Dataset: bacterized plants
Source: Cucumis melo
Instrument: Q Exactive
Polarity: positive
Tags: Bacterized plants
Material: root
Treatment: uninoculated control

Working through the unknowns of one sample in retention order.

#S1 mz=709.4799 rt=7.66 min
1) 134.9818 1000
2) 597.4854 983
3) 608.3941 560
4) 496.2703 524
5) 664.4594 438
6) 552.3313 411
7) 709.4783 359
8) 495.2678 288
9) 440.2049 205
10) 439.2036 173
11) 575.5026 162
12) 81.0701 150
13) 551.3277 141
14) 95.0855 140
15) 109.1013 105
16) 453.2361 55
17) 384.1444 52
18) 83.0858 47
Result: C38H71NaO8P+; most likely C38H71O8P as [M+Na]+. No structure assigned. Likely class: Glycerophospholipids.
Peak formulas, by exact mass: 709.4783 C38H71NaO8P+ (precursor); 453.2361 C22H39NaO6P+; 134.9818 CH5NaO4P+; 109.1013 C8H13+; 95.0855 C7H11+; 83.0858 C6H11+; 81.0701 C6H9+
Chance of each structure for C38H71O8P [M+Na]+: CCCCCC=CCC=CCCCCCCCC(=O)OC(COC(=O)CCCCCCCCCCCCCCC)COP(=O)(O)OC, p=30%; CCCC=CCC=CCCCCCCCC(=O)OC(COC(=O)CCCCCCCCCCCCCCCCC)COP(=O)(O)OC, p=5%; CCCCCCC=CCC=CCCCCCCCC(=O)OC(COC(=O)CCCCCCCCCCCCCC)COP(=O)(O)OC, p=5%; CCCCC=CCCCCCCCC(=O)OCC(COP(=O)(O)OC)OC(=O)CCCCCCCCCC=CCCCCCCCC, p=4%; CCCCC=CCC=CCCCCCCCC(=O)OC(COC(=O)CCCCCCCCCCCCCCCC)COP(=O)(O)OC, p=3%; something else, p=53%

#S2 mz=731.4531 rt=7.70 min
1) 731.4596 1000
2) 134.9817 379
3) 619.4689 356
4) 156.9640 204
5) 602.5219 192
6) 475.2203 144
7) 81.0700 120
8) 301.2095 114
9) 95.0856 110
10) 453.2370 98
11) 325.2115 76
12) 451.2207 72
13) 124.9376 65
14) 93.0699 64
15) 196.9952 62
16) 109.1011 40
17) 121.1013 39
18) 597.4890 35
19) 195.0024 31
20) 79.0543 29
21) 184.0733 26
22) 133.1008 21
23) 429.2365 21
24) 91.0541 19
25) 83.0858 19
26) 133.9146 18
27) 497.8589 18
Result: [M+Na]+ of C40H67O8P; a weak lead is CCC=CCC=CCC=CCCCCCCCC(=O)OCC(COP(=O)(O)OC)OC(=O)CCCCCCCC=CCC=CCC=CCC or something close to it. What was isolated is the M+2 isotope of that ion.

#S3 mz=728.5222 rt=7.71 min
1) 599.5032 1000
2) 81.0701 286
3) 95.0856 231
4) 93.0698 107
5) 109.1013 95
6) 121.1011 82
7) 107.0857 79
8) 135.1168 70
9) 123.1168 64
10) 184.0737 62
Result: Likely CCCCCC=CCC=CCCCCCCCC(=O)OCC(COP(=O)(O)OC)OC(=O)CCCCCCCC=CCC=CCCCCC or a close isomer (C40H71O8P, [M+NH4]+). Likely class: Glycerophospholipids.
Peak formulas, by exact mass: 599.5032 C39H67O4+; 184.0737 C5H15NO4P+; 135.1168 C10H15+; 123.1168 C9H15+; 121.1011 C9H13+; 109.1013 C8H13+; 107.0857 C8H11+; 95.0856 C7H11+; 93.0698 C7H9+; 81.0701 C6H9+
Chance of each structure for C40H71O8P [M+NH4]+: CCCCCC=CCC=CCCCCCCCC(=O)OCC(COP(=O)(O)OC)OC(=O)CCCCCCCC=CCC=CCCCCC, p=73%; CCC=CCC=CCC=CCCCCCCCCCC(=O)OC(COC(=O)CCCCCCCC=CCCCCCC)COP(=O)(O)OC, p=3%; something else, p=24%

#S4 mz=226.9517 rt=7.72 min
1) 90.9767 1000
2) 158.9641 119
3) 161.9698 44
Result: Reads as inorganic or metal-containing ion.

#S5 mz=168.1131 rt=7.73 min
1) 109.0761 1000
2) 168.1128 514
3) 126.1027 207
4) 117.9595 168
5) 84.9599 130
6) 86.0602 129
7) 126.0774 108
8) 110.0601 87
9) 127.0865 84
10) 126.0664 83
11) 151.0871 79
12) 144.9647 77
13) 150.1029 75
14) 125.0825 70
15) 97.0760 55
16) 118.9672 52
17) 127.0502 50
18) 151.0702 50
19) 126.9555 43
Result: C8H14N3O+; most likely C8H13N3O as [M+H]+. No structure assigned.
Peak formulas, by exact mass: 168.1128 C8H14N3O+ (precursor); 151.0871 C8H11N2O+; 150.1029 C8H12N3+; 127.0865 C6H11N2O+; 126.1027 C6H12N3+; 126.0664 C5H8N3O+; 110.0601 C6H8NO+; 109.0761 C6H9N2+; 97.0760 C5H9N2+; 86.0602 C4H8NO+

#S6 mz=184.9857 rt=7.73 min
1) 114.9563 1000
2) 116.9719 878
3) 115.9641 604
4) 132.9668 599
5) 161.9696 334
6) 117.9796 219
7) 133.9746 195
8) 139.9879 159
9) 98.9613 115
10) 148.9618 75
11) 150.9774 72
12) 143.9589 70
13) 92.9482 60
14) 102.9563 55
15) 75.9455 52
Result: Reads as inorganic or metal-containing ion.

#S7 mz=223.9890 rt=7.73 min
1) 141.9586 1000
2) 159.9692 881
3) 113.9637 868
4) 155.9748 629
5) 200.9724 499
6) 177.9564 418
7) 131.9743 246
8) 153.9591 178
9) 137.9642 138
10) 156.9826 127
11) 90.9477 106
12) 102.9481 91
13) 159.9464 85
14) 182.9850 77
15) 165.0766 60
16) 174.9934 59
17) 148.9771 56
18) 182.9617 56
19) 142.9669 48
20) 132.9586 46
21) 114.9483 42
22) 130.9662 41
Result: Reads as inorganic or metal-containing ion.

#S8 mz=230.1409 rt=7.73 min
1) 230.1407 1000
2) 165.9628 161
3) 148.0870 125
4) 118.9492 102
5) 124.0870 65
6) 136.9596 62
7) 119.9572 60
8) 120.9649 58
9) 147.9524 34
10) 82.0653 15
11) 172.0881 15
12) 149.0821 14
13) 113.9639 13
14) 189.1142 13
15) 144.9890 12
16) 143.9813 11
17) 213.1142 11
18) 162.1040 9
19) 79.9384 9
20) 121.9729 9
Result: Best ion formula, uncertain: C12H16N5+. Another ion of the same compound would help confirm this.
